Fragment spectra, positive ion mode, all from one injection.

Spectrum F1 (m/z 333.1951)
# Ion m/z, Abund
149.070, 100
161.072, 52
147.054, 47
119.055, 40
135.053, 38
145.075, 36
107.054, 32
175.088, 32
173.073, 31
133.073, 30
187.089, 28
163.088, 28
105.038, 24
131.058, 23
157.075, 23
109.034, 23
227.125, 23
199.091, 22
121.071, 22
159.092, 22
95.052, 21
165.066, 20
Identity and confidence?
No formula scored well. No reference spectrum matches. RT 4.9 min.

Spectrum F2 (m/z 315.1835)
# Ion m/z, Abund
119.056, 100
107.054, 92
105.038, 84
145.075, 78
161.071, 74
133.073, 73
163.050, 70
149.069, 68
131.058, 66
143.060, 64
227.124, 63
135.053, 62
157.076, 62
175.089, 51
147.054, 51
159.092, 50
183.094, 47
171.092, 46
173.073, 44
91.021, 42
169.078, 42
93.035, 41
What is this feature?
No formula scored well. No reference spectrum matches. RT 4.9 min.

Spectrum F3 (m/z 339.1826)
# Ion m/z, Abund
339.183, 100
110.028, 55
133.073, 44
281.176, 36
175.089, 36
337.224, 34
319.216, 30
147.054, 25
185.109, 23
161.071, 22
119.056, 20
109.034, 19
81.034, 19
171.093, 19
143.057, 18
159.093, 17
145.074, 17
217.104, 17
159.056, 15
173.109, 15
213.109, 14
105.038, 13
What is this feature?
By mass alone: 81.034 C5H5O+. No formula scored well. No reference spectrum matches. RT 4.9 min.

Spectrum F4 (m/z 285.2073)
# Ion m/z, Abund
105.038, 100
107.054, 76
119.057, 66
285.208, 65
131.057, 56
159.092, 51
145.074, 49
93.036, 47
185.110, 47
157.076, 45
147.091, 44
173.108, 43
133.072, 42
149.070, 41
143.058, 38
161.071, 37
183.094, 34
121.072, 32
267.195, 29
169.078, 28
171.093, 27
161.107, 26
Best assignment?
Precursor loses H2O to 267.195. By mass alone: 161.107 C10H13N2+. No formula scored well. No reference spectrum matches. RT 4.9 min.

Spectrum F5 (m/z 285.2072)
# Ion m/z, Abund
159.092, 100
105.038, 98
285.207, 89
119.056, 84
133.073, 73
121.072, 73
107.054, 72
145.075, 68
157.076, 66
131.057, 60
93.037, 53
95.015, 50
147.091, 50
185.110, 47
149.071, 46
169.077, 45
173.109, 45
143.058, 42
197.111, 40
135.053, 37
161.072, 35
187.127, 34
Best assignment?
No formula scored well. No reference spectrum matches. RT 5.0 min.

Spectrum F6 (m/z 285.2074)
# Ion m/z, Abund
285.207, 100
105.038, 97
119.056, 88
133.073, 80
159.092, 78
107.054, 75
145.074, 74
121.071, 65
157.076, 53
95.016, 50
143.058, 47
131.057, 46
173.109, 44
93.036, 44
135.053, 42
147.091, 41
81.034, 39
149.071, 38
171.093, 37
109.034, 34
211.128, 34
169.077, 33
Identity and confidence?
By mass alone: 169.077 C11H9N2+, 81.034 C5H5O+. No formula scored well. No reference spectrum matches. RT 5.0 min.

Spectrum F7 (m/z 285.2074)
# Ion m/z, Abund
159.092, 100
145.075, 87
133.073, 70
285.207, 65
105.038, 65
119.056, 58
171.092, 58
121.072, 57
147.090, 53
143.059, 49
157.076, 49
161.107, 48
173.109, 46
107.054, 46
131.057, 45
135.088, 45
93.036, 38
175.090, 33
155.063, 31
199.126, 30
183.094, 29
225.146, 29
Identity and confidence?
By mass alone: 161.107 C10H13N2+. No formula scored well. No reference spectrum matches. RT 5.0 min.

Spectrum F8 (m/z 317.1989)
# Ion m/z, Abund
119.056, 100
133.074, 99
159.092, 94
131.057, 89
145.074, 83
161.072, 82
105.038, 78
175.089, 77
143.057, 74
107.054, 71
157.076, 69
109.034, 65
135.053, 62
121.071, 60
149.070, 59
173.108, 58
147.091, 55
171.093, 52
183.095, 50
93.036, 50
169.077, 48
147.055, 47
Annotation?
By mass alone: 169.077 C11H9N2+. No formula scored well. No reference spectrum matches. RT 5.0 min.

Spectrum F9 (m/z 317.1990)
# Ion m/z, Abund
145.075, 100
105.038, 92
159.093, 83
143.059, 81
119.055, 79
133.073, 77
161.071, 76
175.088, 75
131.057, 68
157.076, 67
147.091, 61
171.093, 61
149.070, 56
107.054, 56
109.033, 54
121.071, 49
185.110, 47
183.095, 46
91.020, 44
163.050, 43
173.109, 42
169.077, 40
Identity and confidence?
No formula scored well. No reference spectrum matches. RT 5.1 min.

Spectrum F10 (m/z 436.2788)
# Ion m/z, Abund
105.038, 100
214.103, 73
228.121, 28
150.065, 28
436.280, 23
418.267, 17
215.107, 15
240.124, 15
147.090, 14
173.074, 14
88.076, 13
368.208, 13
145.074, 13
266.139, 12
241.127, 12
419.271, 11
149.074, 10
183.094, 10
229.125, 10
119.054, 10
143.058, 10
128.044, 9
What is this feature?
Precursor loses H2O to 418.267. By mass alone: 88.076 C4H10NO+. No formula scored well. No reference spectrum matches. RT 5.1 min.

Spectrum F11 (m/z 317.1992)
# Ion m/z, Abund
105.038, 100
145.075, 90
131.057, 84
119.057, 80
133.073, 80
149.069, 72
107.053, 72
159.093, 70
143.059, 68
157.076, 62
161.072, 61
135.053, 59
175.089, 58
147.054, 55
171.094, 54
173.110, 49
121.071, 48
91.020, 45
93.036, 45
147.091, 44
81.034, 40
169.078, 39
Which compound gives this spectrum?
No formula scored well. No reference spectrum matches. RT 5.1 min.

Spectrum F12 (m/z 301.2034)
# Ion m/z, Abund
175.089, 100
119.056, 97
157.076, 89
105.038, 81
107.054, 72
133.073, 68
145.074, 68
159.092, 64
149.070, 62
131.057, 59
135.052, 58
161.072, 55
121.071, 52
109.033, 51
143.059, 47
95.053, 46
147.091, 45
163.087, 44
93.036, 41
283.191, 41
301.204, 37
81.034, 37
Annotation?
Precursor loses H2O to 283.191. No formula scored well. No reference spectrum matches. RT 5.1 min.

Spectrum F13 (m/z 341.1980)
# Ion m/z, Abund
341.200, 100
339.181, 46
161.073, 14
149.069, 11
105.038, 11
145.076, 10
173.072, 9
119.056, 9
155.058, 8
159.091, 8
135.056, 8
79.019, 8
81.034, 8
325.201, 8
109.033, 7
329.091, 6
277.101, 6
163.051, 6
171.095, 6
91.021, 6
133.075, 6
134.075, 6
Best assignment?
By mass alone: 145.076 C9H9N2+, 81.034 C5H5O+. No formula scored well. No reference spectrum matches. RT 5.1 min.

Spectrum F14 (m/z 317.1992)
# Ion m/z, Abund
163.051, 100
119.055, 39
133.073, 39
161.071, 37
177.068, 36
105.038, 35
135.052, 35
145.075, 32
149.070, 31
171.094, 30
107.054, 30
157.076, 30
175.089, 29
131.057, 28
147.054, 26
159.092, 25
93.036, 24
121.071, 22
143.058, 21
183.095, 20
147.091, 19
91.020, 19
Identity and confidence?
No formula scored well. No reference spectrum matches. RT 5.1 min.

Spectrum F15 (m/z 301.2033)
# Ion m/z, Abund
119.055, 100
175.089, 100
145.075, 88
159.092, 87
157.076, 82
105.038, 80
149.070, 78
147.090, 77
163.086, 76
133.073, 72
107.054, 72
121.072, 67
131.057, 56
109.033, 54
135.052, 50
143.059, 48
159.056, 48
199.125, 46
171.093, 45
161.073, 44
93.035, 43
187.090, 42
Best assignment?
No formula scored well. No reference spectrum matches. RT 5.1 min.

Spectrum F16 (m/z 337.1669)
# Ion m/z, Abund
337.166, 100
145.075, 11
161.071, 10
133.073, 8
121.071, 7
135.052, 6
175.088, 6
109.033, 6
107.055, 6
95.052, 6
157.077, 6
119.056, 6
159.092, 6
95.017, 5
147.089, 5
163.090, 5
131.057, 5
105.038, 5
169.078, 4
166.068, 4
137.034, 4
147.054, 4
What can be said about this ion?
Best ion formula, uncertain: C19H21N4O2+. RT 5.1 min.

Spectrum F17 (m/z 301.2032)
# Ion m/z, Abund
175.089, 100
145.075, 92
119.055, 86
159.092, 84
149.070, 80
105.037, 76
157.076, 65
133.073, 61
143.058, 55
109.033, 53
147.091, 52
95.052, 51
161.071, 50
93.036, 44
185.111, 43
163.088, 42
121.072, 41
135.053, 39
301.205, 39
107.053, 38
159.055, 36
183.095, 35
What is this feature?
No formula scored well. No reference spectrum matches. RT 5.2 min.

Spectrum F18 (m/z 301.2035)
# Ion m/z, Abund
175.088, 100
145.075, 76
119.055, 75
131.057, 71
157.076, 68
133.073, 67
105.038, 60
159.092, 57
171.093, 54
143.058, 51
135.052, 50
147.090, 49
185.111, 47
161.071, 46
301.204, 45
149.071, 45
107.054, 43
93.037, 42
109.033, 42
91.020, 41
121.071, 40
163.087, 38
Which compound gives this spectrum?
No formula scored well. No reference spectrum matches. RT 5.2 min.

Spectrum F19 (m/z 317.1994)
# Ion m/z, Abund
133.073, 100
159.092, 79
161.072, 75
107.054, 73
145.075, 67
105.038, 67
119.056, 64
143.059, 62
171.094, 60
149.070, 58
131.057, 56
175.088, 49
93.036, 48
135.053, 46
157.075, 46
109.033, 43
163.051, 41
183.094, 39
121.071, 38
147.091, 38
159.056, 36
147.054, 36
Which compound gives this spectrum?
No formula scored well. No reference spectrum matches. RT 5.2 min.

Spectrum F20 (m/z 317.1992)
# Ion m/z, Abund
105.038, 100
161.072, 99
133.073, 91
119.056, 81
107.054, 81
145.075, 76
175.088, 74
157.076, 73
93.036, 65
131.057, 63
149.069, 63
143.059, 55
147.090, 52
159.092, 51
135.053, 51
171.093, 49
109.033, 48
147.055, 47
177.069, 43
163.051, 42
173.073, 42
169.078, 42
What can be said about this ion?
No formula scored well. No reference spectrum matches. RT 5.2 min.

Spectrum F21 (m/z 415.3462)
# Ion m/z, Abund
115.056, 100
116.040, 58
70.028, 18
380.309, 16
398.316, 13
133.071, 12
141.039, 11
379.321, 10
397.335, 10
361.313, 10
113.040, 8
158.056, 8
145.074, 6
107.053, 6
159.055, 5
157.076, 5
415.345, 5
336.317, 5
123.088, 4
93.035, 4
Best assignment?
Precursor loses H2O + NH3 to 380.309. No formula scored well. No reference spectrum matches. RT 5.2 min.

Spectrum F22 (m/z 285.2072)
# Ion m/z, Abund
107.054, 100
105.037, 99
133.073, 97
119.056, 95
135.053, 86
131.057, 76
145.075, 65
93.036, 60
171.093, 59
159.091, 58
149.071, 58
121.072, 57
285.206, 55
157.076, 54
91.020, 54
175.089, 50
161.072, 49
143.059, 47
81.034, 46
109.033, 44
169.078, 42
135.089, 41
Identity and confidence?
By mass alone: 81.034 C5H5O+. No formula scored well. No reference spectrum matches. RT 5.2 min.

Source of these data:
Organism or sample type: Sarcophyton trocheliophorum
Acquired on: maXis
Preparation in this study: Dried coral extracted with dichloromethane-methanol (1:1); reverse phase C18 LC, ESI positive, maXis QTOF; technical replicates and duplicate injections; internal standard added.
Latitude and longitude as deposited: 7.31 N, 134.52 E
Extract: dichloromethane-methanol (1:1)
Method: C18 reverse phase, ESI positive, maXis
Material: soft coral crude extract
Setting: KB Channel
Data set: Sarcophyton coral samples from Palau
